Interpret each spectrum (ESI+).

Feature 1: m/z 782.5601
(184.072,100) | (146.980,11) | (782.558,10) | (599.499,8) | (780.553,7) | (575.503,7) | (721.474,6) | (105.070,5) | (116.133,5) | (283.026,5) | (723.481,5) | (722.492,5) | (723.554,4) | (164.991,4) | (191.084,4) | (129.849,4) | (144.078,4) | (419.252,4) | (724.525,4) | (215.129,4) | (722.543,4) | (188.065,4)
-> Best ion formula, uncertain: C42H82NNaO8P+. This scan alone may not settle the call. Confidence 0.52. Eluted at 524 s.
Peak assignments: 105.070 = C8H9+ | 144.078 = C8H11NNa+ | 146.980 = C2H5NaO4P+ | 164.991 = C2H7NaO5P+ | 782.558 = precursor

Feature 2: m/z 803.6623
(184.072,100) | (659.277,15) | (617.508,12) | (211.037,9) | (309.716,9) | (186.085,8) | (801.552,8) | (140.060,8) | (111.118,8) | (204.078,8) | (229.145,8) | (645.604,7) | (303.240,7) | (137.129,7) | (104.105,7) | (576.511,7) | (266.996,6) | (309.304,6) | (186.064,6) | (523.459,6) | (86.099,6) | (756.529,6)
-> Best ion formula, uncertain: C45H92N2O7P+. Eluted at 524 s.
Peak assignments: 576.511 = C33H71NO4P+

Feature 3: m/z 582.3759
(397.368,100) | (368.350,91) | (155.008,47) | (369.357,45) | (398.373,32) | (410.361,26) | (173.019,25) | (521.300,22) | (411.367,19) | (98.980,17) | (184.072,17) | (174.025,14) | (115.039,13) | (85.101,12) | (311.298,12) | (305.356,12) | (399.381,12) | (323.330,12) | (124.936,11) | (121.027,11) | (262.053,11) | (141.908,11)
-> Tentatively the lipid LPS 22:0 (C28H56NO9P, [M+H]+). Confidence 0.60. Eluted at 533 s.
Peak assignments: 85.101 = C6H13+ | 115.039 = C5H7O3+ | 121.027 = C7H5O2+ | 173.019 = C3H10O6P+ | 323.330 = C22H43O+ | 368.350 = C23H46NO2+ | 397.368 = C25H49O3+ | 399.381 = C25H51O3+ | 410.361 = C25H48NO3+

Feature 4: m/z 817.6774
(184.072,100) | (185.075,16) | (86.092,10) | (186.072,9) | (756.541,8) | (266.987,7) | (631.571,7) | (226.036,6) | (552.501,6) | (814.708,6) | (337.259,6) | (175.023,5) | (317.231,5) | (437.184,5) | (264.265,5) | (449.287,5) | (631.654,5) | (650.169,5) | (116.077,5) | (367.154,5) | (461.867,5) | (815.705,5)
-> Ion C46H94N2O7P+, likely [M+NH4]+ of C46H90NO7P; structure open. Confidence 0.75. Eluted at 558 s.

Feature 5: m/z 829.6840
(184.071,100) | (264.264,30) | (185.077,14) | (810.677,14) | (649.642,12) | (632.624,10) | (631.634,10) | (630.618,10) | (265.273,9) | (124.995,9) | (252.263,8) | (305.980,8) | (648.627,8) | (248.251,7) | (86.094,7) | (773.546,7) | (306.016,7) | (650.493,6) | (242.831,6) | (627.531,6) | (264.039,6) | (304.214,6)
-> Best ion formula, uncertain: C47H94N2O7P+. This scan alone may not settle the call. Confidence 0.71. Eluted at 562 s.
Peak assignments: 630.618 = C42H80NO2+ | 631.634 = C43H83O2+ | 648.627 = C42H82NO3+

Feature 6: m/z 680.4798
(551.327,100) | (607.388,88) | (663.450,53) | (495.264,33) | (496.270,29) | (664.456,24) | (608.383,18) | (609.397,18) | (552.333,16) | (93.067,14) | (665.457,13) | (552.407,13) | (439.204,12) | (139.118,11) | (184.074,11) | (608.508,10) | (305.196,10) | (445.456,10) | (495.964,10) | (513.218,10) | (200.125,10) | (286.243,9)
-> Tentatively Tris(2,4-di-tert-butylphenyl)phosphate, CC(C)(C)c1ccc(OP(=O)(Oc2ccc(C(C)(C)C)cc2C(C)(C)C)Oc2ccc(C(C)(C)C)cc2C(C)(C)C)c(C(C)(C)C)c1 or a related isomer (C42H63O4P, [M+NH4]+). Confidence 0.58. Eluted at 576 s.
Peak assignments: 439.204 = C26H32O4P+ | 495.264 = C30H40O4P+ | 551.327 = C34H48O4P+ | 607.388 = C38H56O4P+ (loss of C4H11N) | 608.383 = C37H55NO4P+ (loss of C5H12) | 663.450 = C42H64O4P+ (loss of NH3)
Possible structures for C42H63O4P [M+NH4]+ (probability): Tris(2,4-di-tert-butylphenyl)phosphate, CC(C)(C)c1ccc(OP(=O)(Oc2ccc(C(C)(C)C)cc2C(C)(C)C)Oc2ccc(C(C)(C)C)cc2C(C)(C)C)c(C(C)(C)C)c1 0.43 | not listed 0.57

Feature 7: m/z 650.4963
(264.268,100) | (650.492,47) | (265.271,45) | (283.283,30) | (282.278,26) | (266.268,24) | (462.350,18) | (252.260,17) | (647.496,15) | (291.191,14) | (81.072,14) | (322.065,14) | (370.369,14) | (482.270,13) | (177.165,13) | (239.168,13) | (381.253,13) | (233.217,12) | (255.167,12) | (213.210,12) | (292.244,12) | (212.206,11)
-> Best ion formula, uncertain: C36H69NNaO7+. Another ion of the same compound would help confirm this. Eluted at 589 s.

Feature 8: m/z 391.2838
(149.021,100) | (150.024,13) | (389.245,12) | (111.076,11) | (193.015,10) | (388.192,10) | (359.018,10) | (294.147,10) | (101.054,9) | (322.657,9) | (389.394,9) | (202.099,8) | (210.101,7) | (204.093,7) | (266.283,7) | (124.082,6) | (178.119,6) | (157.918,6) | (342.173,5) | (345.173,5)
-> Best ion formula, uncertain: C24H39O4+. Some main peaks are unassigned, so the spectrum may be mixed. Eluted at 590 s.

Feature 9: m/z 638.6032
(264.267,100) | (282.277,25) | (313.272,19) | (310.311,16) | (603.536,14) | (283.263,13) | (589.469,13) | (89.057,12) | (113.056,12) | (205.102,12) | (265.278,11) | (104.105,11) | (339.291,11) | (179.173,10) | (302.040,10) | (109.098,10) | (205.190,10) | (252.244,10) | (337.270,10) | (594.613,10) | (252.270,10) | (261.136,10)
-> Tentatively the lipid Cer 40:1;O3 (C40H79NO4, [M+H]+). Confidence 0.58. Eluted at 593 s.
Peak assignments: 252.270 = C17H34N+ | 264.267 = C18H34N+ | 282.277 = C18H36NO+ | 283.263 = C18H35O2+ | 310.311 = C20H40NO+ | 313.272 = C19H37O3+ | 337.270 = C21H37O3+ | 594.613 = C39H80NO2+ (loss of CO2)

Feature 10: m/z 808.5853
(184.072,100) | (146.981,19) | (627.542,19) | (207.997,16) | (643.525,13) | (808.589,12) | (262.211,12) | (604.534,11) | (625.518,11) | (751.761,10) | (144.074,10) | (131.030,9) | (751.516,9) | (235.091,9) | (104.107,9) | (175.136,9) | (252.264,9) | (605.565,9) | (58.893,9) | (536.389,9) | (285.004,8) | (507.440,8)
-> Best ion formula, uncertain: C46H83NO8P+. Confidence 0.82. Eluted at 605 s.
Peak assignments: 104.107 = C5H14NO+ | 507.440 = C32H59O4+ | 627.542 = C38H76O4P+ | 808.589 = precursor

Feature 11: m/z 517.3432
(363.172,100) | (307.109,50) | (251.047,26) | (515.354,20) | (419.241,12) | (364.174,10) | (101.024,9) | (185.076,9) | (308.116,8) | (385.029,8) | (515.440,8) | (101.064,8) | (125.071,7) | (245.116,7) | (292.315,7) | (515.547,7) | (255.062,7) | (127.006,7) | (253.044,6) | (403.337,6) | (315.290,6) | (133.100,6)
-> Ion C31H50O4P+, likely [M+H]+ of C31H49O4P; structure open. This scan alone may not settle the call. Confidence 0.88. Eluted at 623 s.
Peak assignments: 133.100 = C10H13+ | 307.109 = C16H20O4P+ | 363.172 = C20H28O4P+ | 403.337 = C30H43+
Possible structures for C31H49O4P [M+H]+ (probability): CC(C)OP(=O)(Oc1ccc(C(C)(C)C)cc1C(C)(C)C)Oc1ccc(C(C)(C)C)cc1C(C)(C)C (in silico) 0.13 | CCCOP(=O)(Oc1ccc(C(C)(C)C)cc1C(C)(C)C)Oc1ccc(C(C)(C)C)cc1C(C)(C)C (in silico) 0.06 | not listed 0.81

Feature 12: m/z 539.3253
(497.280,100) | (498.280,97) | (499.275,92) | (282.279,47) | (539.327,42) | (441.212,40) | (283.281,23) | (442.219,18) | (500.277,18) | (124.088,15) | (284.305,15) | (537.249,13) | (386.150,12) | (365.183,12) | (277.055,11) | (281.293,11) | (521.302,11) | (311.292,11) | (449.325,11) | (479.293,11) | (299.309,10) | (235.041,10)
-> Best ion formula, uncertain: C31H49NaO4P+. Another ion of the same compound would help confirm this. Some main peaks are unassigned, so the spectrum may be mixed. Eluted at 623 s.

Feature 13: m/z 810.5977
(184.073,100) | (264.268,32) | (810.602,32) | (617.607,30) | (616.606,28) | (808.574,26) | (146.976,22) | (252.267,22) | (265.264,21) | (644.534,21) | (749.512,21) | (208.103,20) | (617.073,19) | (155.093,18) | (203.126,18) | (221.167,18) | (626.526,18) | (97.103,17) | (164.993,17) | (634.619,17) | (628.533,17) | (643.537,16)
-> Ion C46H85NO8P+, likely [M+H]+ of C46H84NO8P; structure open. Confidence 0.75. Eluted at 628 s.
Peak assignments: 164.993 = C4H6O5P+ | 203.126 = C10H19O4+ | 252.267 = C17H34N+ | 264.268 = C18H34N+ | 810.602 = precursor

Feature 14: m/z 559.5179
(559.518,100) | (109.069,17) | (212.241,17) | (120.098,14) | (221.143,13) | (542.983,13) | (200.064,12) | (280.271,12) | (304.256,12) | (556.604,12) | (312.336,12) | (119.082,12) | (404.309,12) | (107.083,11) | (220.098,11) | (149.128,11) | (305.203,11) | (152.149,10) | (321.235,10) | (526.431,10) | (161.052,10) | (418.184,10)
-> Best ion formula, uncertain: C34H68N2NaO2+. Another ion of the same compound would help confirm this. Eluted at 634 s.

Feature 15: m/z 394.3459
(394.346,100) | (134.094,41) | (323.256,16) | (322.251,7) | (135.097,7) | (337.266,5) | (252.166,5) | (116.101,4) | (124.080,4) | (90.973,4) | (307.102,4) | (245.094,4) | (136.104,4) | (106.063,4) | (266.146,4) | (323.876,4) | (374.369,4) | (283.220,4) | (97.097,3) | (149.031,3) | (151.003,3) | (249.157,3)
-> Composition C28H44N+; not identified further. This scan alone may not settle the call. Eluted at 636 s.

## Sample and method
Source given for the study: Homo sapiens
Instrument: maXis
Preparation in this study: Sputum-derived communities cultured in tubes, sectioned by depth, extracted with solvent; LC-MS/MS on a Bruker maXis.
Treatment: tobramycin
Material: sputum culture section
Dataset: 3D WinCF Tubes
MassIVE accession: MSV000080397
